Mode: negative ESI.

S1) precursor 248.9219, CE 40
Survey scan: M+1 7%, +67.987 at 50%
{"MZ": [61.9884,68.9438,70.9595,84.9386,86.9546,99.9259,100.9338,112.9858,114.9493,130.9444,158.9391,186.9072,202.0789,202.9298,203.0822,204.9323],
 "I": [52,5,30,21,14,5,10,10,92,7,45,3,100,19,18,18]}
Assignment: Likely inorganic or metal-containing ion. (p = 0.80). Retention 224 s.

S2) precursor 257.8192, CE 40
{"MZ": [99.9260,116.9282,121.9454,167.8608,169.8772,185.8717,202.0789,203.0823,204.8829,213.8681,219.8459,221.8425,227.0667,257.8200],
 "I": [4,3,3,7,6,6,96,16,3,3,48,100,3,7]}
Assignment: Likely inorganic or metal-containing ion. (p = 0.65). Retention 214 s.

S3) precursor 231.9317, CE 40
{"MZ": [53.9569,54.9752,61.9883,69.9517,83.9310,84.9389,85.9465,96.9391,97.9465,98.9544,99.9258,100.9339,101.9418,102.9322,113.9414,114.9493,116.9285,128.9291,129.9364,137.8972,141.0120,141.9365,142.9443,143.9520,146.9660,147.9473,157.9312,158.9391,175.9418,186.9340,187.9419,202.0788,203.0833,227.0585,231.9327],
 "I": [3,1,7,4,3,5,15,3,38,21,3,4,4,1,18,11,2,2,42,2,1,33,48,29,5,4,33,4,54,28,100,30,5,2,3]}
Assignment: Likely inorganic or metal-containing ion. (p = 0.80). Retention 226 s.

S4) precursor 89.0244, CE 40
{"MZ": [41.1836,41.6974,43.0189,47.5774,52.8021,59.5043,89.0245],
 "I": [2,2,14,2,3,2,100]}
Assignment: The ion is C3H5O3-. This scan alone may not settle the call. (p = 0.98). Retention 225 s.
Assigned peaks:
  43.0189 C2H3O- (loss of CH2O2)
  89.0245 C3H5O3- (precursor)

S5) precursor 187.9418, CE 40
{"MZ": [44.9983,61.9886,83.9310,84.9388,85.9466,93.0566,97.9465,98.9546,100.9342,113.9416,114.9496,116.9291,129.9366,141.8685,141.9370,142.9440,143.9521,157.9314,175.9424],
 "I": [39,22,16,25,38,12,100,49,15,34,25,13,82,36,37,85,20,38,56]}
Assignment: Likely inorganic or metal-containing ion. (p = 0.80). Retention 228 s.

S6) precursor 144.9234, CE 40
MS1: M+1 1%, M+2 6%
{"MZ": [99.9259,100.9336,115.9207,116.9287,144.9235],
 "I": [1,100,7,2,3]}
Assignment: Likely inorganic or metal-containing ion. (p = 0.80). Retention 220 s.

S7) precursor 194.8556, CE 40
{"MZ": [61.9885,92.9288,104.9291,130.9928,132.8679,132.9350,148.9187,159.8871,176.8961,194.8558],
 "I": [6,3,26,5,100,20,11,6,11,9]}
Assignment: Likely inorganic or metal-containing ion. (p = 0.80). Retention 223 s.

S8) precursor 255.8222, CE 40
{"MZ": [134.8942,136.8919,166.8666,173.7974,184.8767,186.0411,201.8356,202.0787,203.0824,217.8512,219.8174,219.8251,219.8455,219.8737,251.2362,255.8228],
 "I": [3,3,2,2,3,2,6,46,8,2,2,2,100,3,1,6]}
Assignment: Likely inorganic or metal-containing ion. (p = 0.80). Retention 225 s.

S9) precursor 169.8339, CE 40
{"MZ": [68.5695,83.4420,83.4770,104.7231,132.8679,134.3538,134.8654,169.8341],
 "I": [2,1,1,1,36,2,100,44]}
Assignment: Likely inorganic or metal-containing ion. This scan alone may not settle the call. (p = 0.78). Retention 226 s.

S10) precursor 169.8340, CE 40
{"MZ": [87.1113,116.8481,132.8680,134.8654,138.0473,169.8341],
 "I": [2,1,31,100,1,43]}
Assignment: Likely inorganic or metal-containing ion. This scan alone may not settle the call. (p = 0.77). Retention 212 s.

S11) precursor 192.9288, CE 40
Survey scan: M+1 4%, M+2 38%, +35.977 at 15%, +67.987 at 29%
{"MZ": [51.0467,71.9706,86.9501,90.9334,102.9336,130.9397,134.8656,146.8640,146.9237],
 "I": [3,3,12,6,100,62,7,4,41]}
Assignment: Likely inorganic or metal-containing ion. (p = 0.80). Retention 219 s.

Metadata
Species named by the depositors: Gastrolobium bilobum
Acquired on: Thermo Orbitrap Exploris 240
Run details: treatment: untreated control; material: Plant; treatment factor: No Treatment; chromatography: HILIC; Acquity BEH (50 mm length × 2.1 mm i.d. 1.7 µm particle size); tissue factor: Bacteria Extract
Study: Untargeted analysis of Gastrolobium bilobum
